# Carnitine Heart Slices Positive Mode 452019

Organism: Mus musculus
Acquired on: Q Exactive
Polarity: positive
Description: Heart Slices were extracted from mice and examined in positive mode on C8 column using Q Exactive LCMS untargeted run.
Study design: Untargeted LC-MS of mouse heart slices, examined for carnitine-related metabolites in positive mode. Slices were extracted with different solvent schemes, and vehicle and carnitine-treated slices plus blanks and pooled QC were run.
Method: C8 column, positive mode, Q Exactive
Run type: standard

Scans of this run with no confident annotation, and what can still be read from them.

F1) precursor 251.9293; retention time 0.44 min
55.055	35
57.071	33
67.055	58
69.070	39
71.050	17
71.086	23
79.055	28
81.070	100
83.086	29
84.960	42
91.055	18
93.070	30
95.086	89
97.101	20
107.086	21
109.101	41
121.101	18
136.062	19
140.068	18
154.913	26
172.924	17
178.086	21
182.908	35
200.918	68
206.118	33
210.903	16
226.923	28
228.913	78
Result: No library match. Formula: undetermined.

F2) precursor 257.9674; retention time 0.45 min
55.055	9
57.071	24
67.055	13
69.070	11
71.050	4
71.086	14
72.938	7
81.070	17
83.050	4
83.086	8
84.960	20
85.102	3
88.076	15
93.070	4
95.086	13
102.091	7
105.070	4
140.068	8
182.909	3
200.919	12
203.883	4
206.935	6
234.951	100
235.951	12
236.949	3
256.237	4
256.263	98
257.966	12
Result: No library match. Formula: undetermined. By mass alone: 57.071 C4H9+, 55.055 C4H7+.

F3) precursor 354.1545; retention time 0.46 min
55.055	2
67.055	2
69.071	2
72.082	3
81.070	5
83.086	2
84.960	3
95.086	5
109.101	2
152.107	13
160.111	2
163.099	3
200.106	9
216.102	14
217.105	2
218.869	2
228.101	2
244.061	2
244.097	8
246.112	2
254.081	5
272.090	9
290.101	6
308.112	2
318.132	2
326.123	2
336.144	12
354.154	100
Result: Assigned ions: 336.144 C17H22NO6+, 244.097 C14H14NO3+, 216.102 C13H14NO2+, 152.107 C9H14NO+. Tentative composition C17H24NO7+. Estimated probability 0.57.

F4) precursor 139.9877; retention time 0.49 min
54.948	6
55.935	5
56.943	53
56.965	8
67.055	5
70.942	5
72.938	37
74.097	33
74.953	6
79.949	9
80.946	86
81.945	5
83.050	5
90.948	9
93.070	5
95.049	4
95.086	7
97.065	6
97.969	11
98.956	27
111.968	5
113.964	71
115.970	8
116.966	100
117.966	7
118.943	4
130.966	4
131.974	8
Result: Likely inorganic or metal-containing ion. Estimated probability 0.80.

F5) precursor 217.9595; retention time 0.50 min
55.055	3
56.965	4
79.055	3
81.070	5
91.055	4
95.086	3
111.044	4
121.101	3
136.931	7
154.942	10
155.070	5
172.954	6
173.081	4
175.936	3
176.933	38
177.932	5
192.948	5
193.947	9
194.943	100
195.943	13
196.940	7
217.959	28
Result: Likely inorganic or metal-containing ion. Estimated probability 0.80.

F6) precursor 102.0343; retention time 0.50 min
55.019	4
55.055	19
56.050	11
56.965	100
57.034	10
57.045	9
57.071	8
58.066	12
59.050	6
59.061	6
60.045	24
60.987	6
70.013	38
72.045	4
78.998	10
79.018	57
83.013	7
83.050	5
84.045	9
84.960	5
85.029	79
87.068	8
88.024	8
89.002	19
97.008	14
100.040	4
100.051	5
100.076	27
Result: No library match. Formula: undetermined.

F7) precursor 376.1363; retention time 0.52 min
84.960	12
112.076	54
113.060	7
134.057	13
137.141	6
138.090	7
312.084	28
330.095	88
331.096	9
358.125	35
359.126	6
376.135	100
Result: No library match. Formula: undetermined. Losses from the precursor: C2H6O to 330.095. By mass alone: 113.060 C6H9O2+, 112.076 C6H10NO+.

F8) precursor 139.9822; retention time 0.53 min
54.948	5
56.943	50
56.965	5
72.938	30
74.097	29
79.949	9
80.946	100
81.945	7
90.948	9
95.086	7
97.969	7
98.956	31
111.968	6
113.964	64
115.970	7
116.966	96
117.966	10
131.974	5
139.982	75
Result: Likely inorganic or metal-containing ion. Estimated probability 0.80.
